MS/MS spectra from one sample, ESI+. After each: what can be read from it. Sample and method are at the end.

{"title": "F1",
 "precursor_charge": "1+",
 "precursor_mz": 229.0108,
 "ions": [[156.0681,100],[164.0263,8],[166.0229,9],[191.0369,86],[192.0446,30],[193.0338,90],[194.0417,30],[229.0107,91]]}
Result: Tentative composition C10H9Cl2N2+. The selected precursor is its M+2 isotope peak. RT = 4.9 min

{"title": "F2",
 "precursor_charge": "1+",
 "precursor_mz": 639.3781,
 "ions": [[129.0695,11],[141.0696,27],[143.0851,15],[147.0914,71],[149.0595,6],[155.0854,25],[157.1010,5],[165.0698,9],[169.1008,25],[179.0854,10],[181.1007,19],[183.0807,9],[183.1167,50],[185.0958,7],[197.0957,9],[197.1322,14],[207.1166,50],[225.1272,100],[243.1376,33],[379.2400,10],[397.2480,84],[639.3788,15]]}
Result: Fragments with one fitting formula: 169.1008 C13H13+, 155.0854 C12H11+, 147.0914 C9H11N2+, 143.0851 C11H11+, 141.0696 C11H9+, 129.0695 C10H9+. No formula scored well. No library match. RT = 5.0 min

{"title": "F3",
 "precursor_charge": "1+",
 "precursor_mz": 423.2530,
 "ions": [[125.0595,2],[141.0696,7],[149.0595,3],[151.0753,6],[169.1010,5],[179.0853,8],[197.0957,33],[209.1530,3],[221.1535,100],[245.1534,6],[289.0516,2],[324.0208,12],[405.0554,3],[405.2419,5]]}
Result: Tentative composition C27H35O4+. RT = 5.1 min.
Peak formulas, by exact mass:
405.2419 = C27H33O3+
245.1534 = C16H21O2+
221.1535 = C14H21O2+
197.0957 = C14H13O+
179.0853 = C14H11+
169.1010 = C13H13+
151.0753 = C9H11O2+
141.0696 = C11H9+

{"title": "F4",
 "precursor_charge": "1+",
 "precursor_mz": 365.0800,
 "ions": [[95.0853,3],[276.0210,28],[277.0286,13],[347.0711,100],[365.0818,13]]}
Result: Candidate ion formulas, none certain: C16H17N2O6S+ (100% of fragment height); C19H14ClN4O2+ (100% of fragment height). If right, neutral C16H16N2O6S, [M+H]+. If C16H17N2O6S+: peaks explained: 347.0711 C16H15N2O5S+, 277.0286 C12H9N2O4S+. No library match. RT = 5.1 min

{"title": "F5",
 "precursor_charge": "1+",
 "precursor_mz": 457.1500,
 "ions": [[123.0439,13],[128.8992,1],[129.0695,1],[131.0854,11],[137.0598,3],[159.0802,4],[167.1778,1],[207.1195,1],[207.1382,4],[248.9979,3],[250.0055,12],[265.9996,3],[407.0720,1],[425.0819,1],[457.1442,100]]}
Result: Fragments with one fitting formula: 131.0854 C10H11+, 129.0695 C10H9+. No formula scored well. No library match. RT = 5.1 min

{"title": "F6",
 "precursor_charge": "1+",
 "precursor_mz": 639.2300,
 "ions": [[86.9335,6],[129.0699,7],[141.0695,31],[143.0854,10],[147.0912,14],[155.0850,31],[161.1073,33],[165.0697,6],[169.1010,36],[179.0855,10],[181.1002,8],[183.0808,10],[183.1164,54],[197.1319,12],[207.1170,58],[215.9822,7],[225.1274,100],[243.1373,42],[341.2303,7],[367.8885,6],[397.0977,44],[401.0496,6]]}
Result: Fragments with one fitting formula: 169.1010 C13H13+, 161.1073 C10H13N2+, 155.0850 C12H11+, 147.0912 C9H11N2+, 143.0854 C11H11+, 141.0695 C11H9+, 129.0699 C10H9+. No formula scored well. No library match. RT = 5.1 min

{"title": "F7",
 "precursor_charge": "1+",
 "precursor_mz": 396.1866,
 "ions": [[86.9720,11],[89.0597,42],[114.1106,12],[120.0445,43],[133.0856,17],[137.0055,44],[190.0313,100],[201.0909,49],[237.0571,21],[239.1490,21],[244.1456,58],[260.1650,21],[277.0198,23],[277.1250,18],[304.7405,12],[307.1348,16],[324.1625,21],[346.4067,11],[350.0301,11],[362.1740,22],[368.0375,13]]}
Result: Tentative composition C16H30NO10+. This spectrum alone may not be enough to confirm it. RT = 5.2 min

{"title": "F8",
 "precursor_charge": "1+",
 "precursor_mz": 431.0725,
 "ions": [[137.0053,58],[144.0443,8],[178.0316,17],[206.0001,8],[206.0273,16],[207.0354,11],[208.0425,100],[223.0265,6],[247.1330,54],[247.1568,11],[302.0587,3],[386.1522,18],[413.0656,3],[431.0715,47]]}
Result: C20H19N2O5S2+; most likely C20H18N2O5S2 as [M+H]+. No structure assigned. RT = 4.9 min.
Peak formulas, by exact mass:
431.0715 = precursor
208.0425 = C10H10NO2S+
207.0354 = C10H9NO2S+•
206.0273 = C10H8NO2S+
178.0316 = C9H8NOS+
144.0443 = C9H6NO+
137.0053 = C7H5OS+

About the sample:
Sample origin: Pseudomonas
Mass spectrometer: Q Exactive
This injection: fraction: 10
Data set: Fractions Pseudomonas
Tags: Bioactivity guided fractionation
